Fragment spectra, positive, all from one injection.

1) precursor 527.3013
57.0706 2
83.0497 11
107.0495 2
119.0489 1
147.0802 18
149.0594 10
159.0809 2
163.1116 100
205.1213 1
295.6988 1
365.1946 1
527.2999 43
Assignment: Tentative composition C31H43O7+. This ion alone may not settle the call. (p = 0.85). Elutes at 8.1 min.
Assigned peaks: 527.2999 precursor; 163.1116 C11H15O+; 149.0594 C9H9O2+; 147.0802 C10H11O+; 83.0497 C5H7O+

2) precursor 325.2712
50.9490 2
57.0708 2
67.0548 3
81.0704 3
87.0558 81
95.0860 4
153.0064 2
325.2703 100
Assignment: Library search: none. Formula candidates: C16H33N6O+, score 0.31. Small ions: 87.0558 C3H7N2O+. Elutes at 8.1 min.

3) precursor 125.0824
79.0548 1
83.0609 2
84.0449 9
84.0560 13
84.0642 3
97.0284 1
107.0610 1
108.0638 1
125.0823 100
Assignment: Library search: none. No formula scored well. Small ions: 84.0449 C4H6NO+, 83.0609 C4H7N2+. Elutes at 8.1 min.

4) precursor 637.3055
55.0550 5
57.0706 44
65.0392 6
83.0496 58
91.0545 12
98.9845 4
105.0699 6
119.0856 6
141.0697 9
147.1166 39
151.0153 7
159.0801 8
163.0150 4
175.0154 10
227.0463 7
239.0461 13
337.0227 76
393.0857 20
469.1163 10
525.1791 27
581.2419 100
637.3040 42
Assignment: Tentative composition C33H51O8P2+. (p = 0.66). Elutes at 8.2 min.
Possible structures for C33H50O8P2 [M+H]+ (probability): CC(C)(C)c1ccc(OP2(=O)OCC3(CO2)COP(=O)(Oc2ccc(C(C)(C)C)cc2C(C)(C)C)OC3)c(C(C)(C)C)c1, p=49%; none of these, p=51%
Assigned peaks: 637.3040 precursor; 581.2419 C29H43O8P2+; 525.1791 C25H35O8P2+; 469.1163 C21H27O8P2+; 393.0857 C15H23O8P2+; 337.0227 C11H15O8P2+; 239.0461 C11H12O4P+; 227.0463 C10H12O4P+; 175.0154 C6H8O4P+; 163.0150 C5H8O4P+; 159.0801 C11H11O+; 151.0153 C4H8O4P+; 147.1166 C11H15+; 141.0697 C11H9+; 119.0856 C9H11+; 105.0699 C8H9+; 98.9845 H4O4P+; 91.0545 C7H7+; 83.0496 C5H7O+; 65.0392 C5H5+; 57.0706 C4H9+; 55.0550 C4H7+

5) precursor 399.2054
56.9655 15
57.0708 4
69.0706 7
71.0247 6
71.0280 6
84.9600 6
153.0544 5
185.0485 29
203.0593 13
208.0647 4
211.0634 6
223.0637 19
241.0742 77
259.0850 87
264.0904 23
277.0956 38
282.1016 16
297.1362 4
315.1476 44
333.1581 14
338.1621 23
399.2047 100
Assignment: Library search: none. No formula scored well. Small ions: 71.0247 C2H3N2O+, 69.0706 C5H9+. Elutes at 8.0 min.

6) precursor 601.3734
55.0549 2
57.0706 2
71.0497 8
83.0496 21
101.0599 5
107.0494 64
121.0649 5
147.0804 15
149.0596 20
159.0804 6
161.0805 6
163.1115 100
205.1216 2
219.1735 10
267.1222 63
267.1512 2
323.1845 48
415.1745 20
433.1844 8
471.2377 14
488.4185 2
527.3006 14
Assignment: Tentative composition C35H53O8+. (p = 0.63). Elutes at 8.0 min.
Possible structures for C35H52O8 [M+H]+ (probability): CC(C)(C)c1cc(CCC(=O)OCC(CO)(CO)COC(=O)CCc2cc(C(C)(C)C)c(O)c(C(C)(C)C)c2)ccc1O (in silico), p=16%; none of these, p=84%
Assigned peaks: 527.3006 C31H43O7+; 471.2377 C27H35O7+; 415.1745 C23H27O7+; 323.1845 C18H27O5+; 267.1222 C14H19O5+; 163.1115 C11H15O+; 161.0805 C7H13O4+; 159.0804 C11H11O+; 149.0596 C9H9O2+; 147.0804 C10H11O+; 121.0649 C8H9O+; 107.0494 C7H7O+; 101.0599 C5H9O2+; 83.0496 C5H7O+; 71.0497 C4H7O+

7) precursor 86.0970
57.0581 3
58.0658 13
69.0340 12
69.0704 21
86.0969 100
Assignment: C5H12N+; most likely C5H11N as [M+H]+. No structure assigned. (p = 0.90). Elutes at 8.1 min.
Possible structures for C5H11N [M+H]+ (probability): Piperidine, C1CCNCC1, p=41%; 3-methylbutan-1-imine, CC(C)CC=N, p=10%; 2-methylbutan-1-imine, CCC(C)C=N, p=4%; none of these, p=45%
Assigned peaks: 86.0969 precursor; 69.0704 C5H9+; 58.0658 C3H8N+

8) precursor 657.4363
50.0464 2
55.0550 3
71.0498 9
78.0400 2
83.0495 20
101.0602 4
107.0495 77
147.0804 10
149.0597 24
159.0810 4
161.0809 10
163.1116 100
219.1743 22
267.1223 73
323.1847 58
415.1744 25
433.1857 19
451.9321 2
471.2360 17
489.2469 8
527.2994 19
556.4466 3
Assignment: Likely CC(C)(C)c1cc(CCC(=O)OCC(CO)(CO)COC(=O)CCc2cc(C(C)(C)C)c(O)c(C(C)(C)C)c2)cc(C(C)(C)C)c1O (C39H60O8, [M+H]+). (p = 0.72). Elutes at 8.0 min.
Possible structures for C39H60O8 [M+H]+ (probability): CC(C)(C)c1cc(CCC(=O)OCC(CO)(CO)COC(=O)CCc2cc(C(C)(C)C)c(O)c(C(C)(C)C)c2)cc(C(C)(C)C)c1O, p=72%; none of these, p=28%
Assigned peaks: 527.2994 C31H43O7+; 433.1857 C23H29O8+; 415.1744 C23H27O7+; 323.1847 C18H27O5+; 267.1223 C14H19O5+; 219.1743 C15H23O+ (*Cc1cc(C(C)(C)C)c(O)c(C(C)(C)C)c1); 163.1116 C11H15O+; 161.0809 C7H13O4+; 149.0597 C9H9O2+; 147.0804 C10H11O+; 107.0495 C7H7O+ hydroxybenzyl; 83.0495 C5H7O+; 71.0498 C4H7O+

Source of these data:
Acquired on: Q Exactive Plus
This injection: setting: city: Oklahoma City; material: backyard soil; extract: methanol/dichloromethane/ethyl acetate/acetonitrile 1:1:1:1; state: OK; method: C18 reverse phase, positive mode, Q Exactive Plus
Dataset: Universtiy of Oklahoma USA soils 2019
